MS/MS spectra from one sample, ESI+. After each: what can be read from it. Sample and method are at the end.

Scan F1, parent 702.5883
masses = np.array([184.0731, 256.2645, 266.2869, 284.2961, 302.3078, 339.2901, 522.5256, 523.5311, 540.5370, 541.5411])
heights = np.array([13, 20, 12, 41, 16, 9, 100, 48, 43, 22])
ion = ["", "C16H34NO+", "", "C18H38NO+", "", "C21H39O3+", "C34H68NO2+", "", "C34H70NO3+", ""]
A weak lead: HexCer 34:0;O2, C40H79NO8, [M+H]+. Observed at 640 s.

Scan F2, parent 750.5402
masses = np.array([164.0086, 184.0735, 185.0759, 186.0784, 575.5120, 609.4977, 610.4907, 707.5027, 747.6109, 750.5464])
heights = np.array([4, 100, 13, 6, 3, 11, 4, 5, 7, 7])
ion = ["", "", "", "", "", "C37H70O4P+", "", "C41H72O7P+ (loss of C2H5N)", "", "C43H77NO7P+ precursor"]
Ion formula probably C43H77NO7P+. This scan alone may not settle the call. Observed at 626 s.

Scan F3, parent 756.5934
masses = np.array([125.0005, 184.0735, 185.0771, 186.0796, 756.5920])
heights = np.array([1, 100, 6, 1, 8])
Ion formula probably C43H83NO7P+. Observed at 620 s.

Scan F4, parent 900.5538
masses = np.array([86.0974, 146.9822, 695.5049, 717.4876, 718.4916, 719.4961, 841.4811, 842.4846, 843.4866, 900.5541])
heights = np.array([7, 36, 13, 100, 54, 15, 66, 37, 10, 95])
ion = ["C5H12N+", "C2H5NaO4P+", "", "", "", "", "C49H71NaO8P+ (loss of C3H9N)", "C49H72NaO8P+•", "", "C52H80NNaO8P+ precursor"]
Likely the lipid PC 44:12 (C52H80NO8P, [M+Na]+). Observed at 611 s.

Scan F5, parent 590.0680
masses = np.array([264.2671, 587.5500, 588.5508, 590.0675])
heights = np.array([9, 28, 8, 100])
Likely inorganic or metal-containing ion. This scan alone may not settle the call. Observed at 643 s.

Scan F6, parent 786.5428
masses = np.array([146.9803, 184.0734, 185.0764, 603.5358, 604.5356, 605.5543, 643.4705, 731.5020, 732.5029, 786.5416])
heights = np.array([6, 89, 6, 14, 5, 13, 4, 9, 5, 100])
ion = ["", "", "", "C39H71O4+", "", "", "", "C43H72O7P+ (loss of C3H5N)", "", "C46H77NO7P+ precursor"]
Ion formula probably C46H77NO7P+. This scan alone may not settle the call. Observed at 608 s.

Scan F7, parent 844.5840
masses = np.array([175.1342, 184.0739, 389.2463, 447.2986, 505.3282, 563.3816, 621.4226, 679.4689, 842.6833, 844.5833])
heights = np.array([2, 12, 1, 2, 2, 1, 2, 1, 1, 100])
ion = ["", "", "", "C25H45NaO3P+", "", "C31H57NaO5P+", "C34H63NaO6P+", "", "", "C47H84NNaO8P+ precursor"]
Ion formula probably C47H84NNaO8P+. Another ion of the same compound would help confirm this. Observed at 632 s.

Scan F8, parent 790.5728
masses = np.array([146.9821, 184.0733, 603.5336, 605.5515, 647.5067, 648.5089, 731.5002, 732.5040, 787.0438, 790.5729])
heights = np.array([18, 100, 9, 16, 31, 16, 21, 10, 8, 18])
ion = ["C2H5NaO4P+", "", "", "", "C43H67O4+", "", "C41H73NaO7P+ (loss of C3H9N)", "", "", "C44H82NNaO7P+ precursor"]
Ion formula probably C44H82NNaO7P+. Observed at 614 s.

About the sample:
Source given for the study: food metagenome
MS platform: maXis
Method: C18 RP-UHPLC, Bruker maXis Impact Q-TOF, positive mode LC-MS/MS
Material: food and beverage
Extract: ethanol
Data set: Global Foodomics dataset 3500
Accession: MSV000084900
